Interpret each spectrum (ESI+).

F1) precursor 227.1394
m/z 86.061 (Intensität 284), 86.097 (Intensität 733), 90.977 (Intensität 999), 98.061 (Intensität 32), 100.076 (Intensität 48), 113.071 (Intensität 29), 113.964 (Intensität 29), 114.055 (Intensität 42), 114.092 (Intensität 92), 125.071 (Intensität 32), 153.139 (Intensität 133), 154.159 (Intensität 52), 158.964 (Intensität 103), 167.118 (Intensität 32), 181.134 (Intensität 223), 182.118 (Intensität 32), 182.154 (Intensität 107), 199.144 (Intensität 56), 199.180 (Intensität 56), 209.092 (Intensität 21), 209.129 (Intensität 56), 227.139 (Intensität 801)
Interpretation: Ion C11H19N2O3+, likely [M+H]+ of C11H18N2O3; structure open. Class: Carboxylic acids and derivatives. Elutes at 2.1 min.
Fragment ions: 227.139: C11H19N2O3+ precursor; 209.129: C11H17N2O2+ loss of H2O; 199.144: C10H19N2O2+ loss of CO; 181.134: C10H17N2O+ loss of CH2O2; 153.139: C9H17N2+ loss of C2H2O3; 114.092: C6H12NO+; 114.055: C5H8NO2+; 100.076: C5H10NO+; 86.097: C5H12N+; 86.061: C4H8NO+
Candidates for C11H18N2O3 [M+H]+, with the chance of each: cyclo(L-Leu-L-4-Hyp), CC(C)CC1NC(=O)C2CC(O)CN2C1=O: 0.09; CCC(C)C1NC(=O)C2CC(O)CN2C1=O: 0.08; CC(C)CC1NC(=O)C2C(O)CCN2C1=O: 0.07; CC(C)CC1N=C(O)C2CCC(O)N2C1=O: 0.03; other: 0.73

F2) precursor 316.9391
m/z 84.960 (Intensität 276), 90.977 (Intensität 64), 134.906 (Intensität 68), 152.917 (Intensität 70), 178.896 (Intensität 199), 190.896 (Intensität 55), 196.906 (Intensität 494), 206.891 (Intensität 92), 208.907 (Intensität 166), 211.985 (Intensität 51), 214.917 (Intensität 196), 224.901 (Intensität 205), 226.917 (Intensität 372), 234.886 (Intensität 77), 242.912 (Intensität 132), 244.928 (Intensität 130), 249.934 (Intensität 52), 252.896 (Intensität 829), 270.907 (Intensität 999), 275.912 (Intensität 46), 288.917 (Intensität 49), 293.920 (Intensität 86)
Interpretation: Likely inorganic or metal-containing ion. Elutes at 8.9 min.

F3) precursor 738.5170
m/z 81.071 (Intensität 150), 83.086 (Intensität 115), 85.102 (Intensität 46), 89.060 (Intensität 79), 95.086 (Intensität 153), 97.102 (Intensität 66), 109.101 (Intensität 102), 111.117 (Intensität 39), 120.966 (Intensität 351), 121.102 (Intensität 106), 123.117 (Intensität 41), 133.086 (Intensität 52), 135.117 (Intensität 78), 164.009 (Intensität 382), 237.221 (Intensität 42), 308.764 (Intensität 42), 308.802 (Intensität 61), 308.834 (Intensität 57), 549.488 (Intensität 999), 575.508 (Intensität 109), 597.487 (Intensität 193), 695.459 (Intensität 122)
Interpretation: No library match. No confident formula. Low-mass fragments fit 135.117 C10H15+, 121.102 C9H13+, 109.101 C8H13+, 97.102 C7H13+, 95.086 C7H11+, 89.060 C4H9O2+, 83.086 C6H11+, 81.071 C6H9+. Elutes at 8.8 min.

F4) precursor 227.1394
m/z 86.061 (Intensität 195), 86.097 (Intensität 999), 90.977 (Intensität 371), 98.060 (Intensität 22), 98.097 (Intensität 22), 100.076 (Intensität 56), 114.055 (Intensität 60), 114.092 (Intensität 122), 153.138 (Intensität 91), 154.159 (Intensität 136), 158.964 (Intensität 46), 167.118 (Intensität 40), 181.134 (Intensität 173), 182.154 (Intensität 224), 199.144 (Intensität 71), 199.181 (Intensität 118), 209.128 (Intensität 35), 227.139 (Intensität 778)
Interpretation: Ion C11H19N2O3+, likely [M+H]+ of C11H18N2O3; structure open. Class: Carboxylic acids and derivatives. Elutes at 0.3 min.
Fragment ions: 227.139: C11H19N2O3+ precursor; 199.144: C10H19N2O2+ loss of CO; 181.134: C10H17N2O+ loss of CH2O2; 153.138: C9H17N2+ loss of C2H2O3; 114.092: C6H12NO+; 114.055: C5H8NO2+; 100.076: C5H10NO+; 86.097: C5H12N+; 86.061: C4H8NO+
Candidates for C11H18N2O3 [M+H]+, with the chance of each: cyclo(L-Leu-L-4-Hyp), CC(C)CC1NC(=O)C2CC(O)CN2C1=O: 0.15; CC(C)CC1NC(=O)C2C(O)CCN2C1=O: 0.11; CCC(C)C1NC(=O)C2CC(O)CN2C1=O: 0.06; CCC(C)C1NC(=O)C2C(O)CCN2C1=O: 0.04; CC(C)CC1N=C(O)C2CCC(O)N2C1=O: 0.03; other: 0.61

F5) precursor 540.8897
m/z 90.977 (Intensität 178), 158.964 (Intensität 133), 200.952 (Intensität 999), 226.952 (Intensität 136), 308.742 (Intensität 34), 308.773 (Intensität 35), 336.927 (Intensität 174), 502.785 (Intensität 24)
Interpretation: Likely inorganic or metal-containing ion. Elutes at 0.6 min.

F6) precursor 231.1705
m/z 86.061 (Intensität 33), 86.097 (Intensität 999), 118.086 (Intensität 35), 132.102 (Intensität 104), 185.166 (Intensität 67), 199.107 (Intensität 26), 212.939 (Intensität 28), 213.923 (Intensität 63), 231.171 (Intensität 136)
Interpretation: [M+H]+ of C11H22N2O3; a weak lead is H-Ile-Val-OH, CCC(C)C(N)C(=O)NC(C(=O)O)C(C)C or something close to it. Class: Carboxylic acids and derivatives. Elutes at 1.9 min.
Fragment ions: 231.171: C11H23N2O3+ precursor; 185.166: C10H21N2O+ loss of CH2O2; 132.102: C6H14NO2+ loss of C5H9NO; 86.097: C5H12N+
Candidates for C11H22N2O3 [M+H]+, with the chance of each: H-Ile-Val-OH, CCC(C)C(N)C(=O)NC(C(=O)O)C(C)C: 0.25; Leucylvaline, CC(C)CC(N)C(=O)NC(C(=O)O)C(C)C: 0.06; other: 0.69

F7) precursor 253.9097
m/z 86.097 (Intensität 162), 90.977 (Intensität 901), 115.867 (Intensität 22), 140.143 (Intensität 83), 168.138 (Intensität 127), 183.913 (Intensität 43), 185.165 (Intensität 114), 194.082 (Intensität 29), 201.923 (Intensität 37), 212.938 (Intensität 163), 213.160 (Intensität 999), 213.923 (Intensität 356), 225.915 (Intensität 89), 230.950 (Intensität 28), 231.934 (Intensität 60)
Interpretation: Likely inorganic or metal-containing ion. Elutes at 9.5 min.

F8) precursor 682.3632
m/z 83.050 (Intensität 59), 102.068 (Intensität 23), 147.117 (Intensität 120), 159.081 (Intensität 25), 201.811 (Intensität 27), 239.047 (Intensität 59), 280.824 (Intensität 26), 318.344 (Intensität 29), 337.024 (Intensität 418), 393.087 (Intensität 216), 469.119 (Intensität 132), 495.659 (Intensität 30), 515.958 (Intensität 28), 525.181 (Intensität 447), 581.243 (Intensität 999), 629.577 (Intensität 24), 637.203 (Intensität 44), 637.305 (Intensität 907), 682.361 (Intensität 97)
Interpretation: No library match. Formula candidates: C35H56NO10S+ (81% of fragment height). Losses from the precursor: C2H7N to 637.305. Low-mass fragments fit 147.117 C11H15+, 83.050 C5H7O+. Elutes at 7.0 min.

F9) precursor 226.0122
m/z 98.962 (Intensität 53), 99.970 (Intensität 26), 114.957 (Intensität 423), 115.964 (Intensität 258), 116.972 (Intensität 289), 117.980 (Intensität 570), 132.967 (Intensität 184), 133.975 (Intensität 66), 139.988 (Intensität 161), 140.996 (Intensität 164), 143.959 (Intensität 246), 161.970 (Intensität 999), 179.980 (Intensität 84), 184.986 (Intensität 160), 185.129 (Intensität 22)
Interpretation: Likely inorganic or metal-containing ion. Elutes at 9.0 min.

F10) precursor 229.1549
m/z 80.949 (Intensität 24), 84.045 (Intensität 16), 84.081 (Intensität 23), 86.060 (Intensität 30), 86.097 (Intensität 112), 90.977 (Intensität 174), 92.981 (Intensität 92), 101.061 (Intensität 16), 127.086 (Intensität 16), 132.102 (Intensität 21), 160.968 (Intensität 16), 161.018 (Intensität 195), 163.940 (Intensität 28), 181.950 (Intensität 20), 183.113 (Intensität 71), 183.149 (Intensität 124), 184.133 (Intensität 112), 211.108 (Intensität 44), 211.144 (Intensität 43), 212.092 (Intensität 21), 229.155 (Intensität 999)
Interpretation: Best ion formula, uncertain: C11H21N2O3+. Elutes at 0.6 min.

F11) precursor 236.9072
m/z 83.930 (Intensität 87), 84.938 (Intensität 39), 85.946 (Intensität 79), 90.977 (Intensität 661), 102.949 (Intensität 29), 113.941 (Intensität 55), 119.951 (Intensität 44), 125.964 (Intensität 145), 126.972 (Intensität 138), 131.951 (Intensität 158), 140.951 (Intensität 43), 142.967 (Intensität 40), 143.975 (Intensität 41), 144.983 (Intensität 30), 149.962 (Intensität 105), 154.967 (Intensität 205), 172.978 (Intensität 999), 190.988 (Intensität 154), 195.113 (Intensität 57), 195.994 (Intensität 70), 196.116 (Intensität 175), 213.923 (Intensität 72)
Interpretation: Likely inorganic or metal-containing ion. Elutes at 9.2 min.

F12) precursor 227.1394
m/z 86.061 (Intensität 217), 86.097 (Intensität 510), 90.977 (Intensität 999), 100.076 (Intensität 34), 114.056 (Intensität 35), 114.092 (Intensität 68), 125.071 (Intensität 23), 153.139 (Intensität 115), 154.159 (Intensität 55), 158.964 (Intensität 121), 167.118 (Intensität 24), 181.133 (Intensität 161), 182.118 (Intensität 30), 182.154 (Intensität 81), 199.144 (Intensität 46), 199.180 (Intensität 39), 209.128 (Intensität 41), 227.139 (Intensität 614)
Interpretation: Ion C11H19N2O3+, likely [M+H]+ of C11H18N2O3; structure open. Elutes at 2.4 min.

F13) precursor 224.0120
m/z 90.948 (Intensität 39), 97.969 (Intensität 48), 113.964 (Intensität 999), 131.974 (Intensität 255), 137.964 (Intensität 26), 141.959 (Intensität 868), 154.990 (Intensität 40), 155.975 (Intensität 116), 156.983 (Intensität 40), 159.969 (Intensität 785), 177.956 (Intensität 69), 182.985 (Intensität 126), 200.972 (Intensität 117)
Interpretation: Likely inorganic or metal-containing ion. Elutes at 9.0 min.

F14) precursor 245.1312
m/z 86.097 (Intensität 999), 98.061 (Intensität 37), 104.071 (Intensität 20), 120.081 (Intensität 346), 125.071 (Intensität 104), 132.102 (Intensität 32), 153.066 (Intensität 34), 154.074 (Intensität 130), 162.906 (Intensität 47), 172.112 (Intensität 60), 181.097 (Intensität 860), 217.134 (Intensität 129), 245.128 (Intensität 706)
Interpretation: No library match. Formula candidates: C11H21N2O2S+ (70% of fragment height). Low-mass fragments fit 125.071 C6H9N2O+, 86.097 C5H12N+. Elutes at 7.1 min.

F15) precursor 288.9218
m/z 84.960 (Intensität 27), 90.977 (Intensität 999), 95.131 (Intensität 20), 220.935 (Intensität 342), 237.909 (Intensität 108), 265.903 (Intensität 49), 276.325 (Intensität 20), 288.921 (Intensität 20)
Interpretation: Likely inorganic or metal-containing ion. Elutes at 3.1 min.

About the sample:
Instrument: Q Exactive
Run type: blank
Study: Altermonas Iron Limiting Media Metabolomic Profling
